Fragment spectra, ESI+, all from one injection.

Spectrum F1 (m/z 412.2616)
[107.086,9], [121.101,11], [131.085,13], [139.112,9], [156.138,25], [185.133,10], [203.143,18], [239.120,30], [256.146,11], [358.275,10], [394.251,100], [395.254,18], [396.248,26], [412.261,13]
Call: Precursor loses H2O to 394.251. Fragments with one fitting formula: 131.085 C10H11+, 121.101 C9H13+, 107.086 C8H11+. Ranked ion formulas (unconfirmed): C22H39NO4P+ (score 0.31, explains 80%). Retention time: 352 s.

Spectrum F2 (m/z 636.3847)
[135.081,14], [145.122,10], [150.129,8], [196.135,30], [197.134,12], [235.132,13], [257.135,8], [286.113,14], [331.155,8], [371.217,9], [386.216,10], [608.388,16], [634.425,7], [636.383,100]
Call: Precursor loses CO to 608.388. Fragments with one fitting formula: 135.081 C9H11O+. Retention time: 370 s.

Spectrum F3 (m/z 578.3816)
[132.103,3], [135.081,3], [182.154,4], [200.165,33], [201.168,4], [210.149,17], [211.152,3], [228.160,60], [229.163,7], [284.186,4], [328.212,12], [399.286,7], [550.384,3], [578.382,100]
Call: Ion formula probably C31H52N3O7+. Estimated probability 0.88. Retention time: 390 s.
Peaks:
- 578.382 C31H52N3O7+ precursor
- 550.384 C30H52N3O6+ (loss of CO)
- 399.286 C21H39N2O5+ (loss of C10H13NO2)
- 328.212 C17H30NO5+
- 284.186 C15H26NO4+
- 228.160 C12H22NO3+
- 210.149 C12H20NO2+
- 200.165 C11H22NO2+
- 182.154 C11H20NO+
- 135.081 C9H11O+
- 132.103 C6H14NO2+

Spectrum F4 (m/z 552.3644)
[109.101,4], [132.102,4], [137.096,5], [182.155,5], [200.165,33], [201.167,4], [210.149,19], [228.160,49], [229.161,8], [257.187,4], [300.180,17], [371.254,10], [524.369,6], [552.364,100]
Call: Precursor loses CO to 524.369. Ranked ion formulas (unconfirmed): C29H50N3O7+ (score 0.59, explains 88%). Top candidate: [M+H]+ of C29H49N3O7. Assuming C29H50N3O7+: fragments: 524.369 C28H50N3O6+, 371.254 C19H35N2O5+, 300.180 C15H26NO5+, 257.187 C13H25N2O3+, 228.160 C12H22NO3+, 210.149 C12H20NO2+, 200.165 C11H22NO2+, 182.155 C11H20NO+, 137.096 C9H13O+, 132.102 C6H14NO2+, 109.101 C8H13+. Retention time: 401 s.

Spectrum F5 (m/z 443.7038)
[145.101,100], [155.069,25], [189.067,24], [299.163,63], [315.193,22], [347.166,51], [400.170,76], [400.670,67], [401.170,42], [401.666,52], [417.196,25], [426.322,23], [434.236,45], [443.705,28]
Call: Fragments with one fitting formula: 145.101 C11H13+. Retention time: 402 s.

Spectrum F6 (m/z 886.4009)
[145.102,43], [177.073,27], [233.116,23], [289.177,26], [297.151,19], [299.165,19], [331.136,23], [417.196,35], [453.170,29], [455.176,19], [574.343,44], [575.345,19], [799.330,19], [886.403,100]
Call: Fragments with one fitting formula: 145.102 C11H13+. Retention time: 402 s.

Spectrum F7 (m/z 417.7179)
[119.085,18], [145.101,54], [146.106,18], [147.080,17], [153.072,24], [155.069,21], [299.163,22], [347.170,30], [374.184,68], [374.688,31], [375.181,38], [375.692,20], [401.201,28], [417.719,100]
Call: Fragments with one fitting formula: 145.101 C11H13+, 119.085 C9H11+. Retention time: 405 s.

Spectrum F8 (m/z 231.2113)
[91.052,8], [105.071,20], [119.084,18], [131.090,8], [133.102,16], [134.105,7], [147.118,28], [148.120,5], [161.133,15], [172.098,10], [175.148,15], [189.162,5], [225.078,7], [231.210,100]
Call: The ion is C17H27+. This ion alone may not settle the call. Retention time: 435 s.

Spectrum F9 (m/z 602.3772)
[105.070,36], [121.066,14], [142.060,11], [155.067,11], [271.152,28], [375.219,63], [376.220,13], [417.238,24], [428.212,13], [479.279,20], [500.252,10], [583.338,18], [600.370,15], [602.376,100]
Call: Fragments with one fitting formula: 105.070 C8H9+. Retention time: 448 s.

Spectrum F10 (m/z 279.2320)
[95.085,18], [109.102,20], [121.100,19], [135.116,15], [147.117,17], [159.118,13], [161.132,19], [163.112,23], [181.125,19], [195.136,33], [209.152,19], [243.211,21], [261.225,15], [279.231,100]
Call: The ion is C18H31O2+. Estimated probability 1.00. Retention time: 452 s.
Peaks:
- 279.231 C18H31O2+ precursor
- 243.211 C18H27+ (loss of 2 H2O)
- 163.112 C11H15O+ (loss of C7H16O)
- 161.132 C12H17+ (loss of C6H14O2)
- 147.117 C11H15+ (loss of C7H16O2)
- 135.116 C10H15+ (loss of C8H16O2)
- 121.100 C9H13+ (loss of C9H18O2)
- 109.102 C8H13+ (loss of C10H18O2)
- 95.085 C7H11+ (loss of C11H20O2)

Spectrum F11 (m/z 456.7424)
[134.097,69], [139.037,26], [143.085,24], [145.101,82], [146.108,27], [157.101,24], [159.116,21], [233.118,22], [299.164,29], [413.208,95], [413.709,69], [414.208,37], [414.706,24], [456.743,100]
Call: Fragments with one fitting formula: 157.101 C12H13+, 145.101 C11H13+, 143.085 C11H11+, 134.097 C9H12N+. Retention time: 467 s.

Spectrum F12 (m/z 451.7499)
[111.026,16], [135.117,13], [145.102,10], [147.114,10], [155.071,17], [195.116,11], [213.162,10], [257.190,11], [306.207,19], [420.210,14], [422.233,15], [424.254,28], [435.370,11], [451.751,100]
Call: Fragments with one fitting formula: 145.102 C11H13+, 135.117 C10H15+. Retention time: 480 s.

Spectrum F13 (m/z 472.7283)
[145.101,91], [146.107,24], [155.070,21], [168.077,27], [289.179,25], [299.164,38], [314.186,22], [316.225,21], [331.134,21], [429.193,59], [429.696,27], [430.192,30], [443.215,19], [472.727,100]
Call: Fragments with one fitting formula: 145.101 C11H13+. Retention time: 483 s.

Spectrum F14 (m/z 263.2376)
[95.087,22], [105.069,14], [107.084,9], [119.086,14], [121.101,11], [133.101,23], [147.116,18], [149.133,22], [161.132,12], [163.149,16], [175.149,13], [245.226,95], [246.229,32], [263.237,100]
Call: Probably FA 18:2, C18H32O2, as [M+H-H2O]+. Estimated probability 0.70. Retention time: 486 s.
Peaks:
- 263.237 C18H31O+ precursor
- 245.226 C18H29+ (loss of H2O)
- 175.149 C13H19+ (loss of C5H12O)
- 163.149 C12H19+ (loss of C6H12O)
- 161.132 C12H17+ (loss of C6H14O)
- 149.133 C11H17+ (loss of C7H14O)
- 147.116 C11H15+ (loss of C7H16O)
- 133.101 C10H13+ (loss of C8H18O)
- 121.101 C9H13+ (loss of C9H18O)
- 119.086 C9H11+ (loss of C9H20O)
- 105.069 C8H9+ (loss of C10H22O)

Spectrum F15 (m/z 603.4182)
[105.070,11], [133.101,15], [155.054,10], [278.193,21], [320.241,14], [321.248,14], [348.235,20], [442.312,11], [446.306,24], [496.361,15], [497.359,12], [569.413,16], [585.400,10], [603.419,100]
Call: Fragments with one fitting formula: 133.101 C10H13+, 105.070 C8H9+. Retention time: 515 s.

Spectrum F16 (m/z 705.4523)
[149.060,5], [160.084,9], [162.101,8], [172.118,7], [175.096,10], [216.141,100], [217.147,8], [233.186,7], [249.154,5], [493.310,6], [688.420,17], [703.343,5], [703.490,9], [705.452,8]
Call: Fragments with one fitting formula: 172.118 C6H14N5O+. Retention time: 590 s.

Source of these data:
Organism or sample type: Cyanobacteria
Instrument: maXis
Study design: A library of fractions from cyanobacterial collections was profiled by LC-MS/MS for natural product discovery on plates 32, 33 and 34. Runs are fractions of different collections plus solvent blanks; no experimental groups are compared.
Project: Cyanobacteria Plate 32 33 34
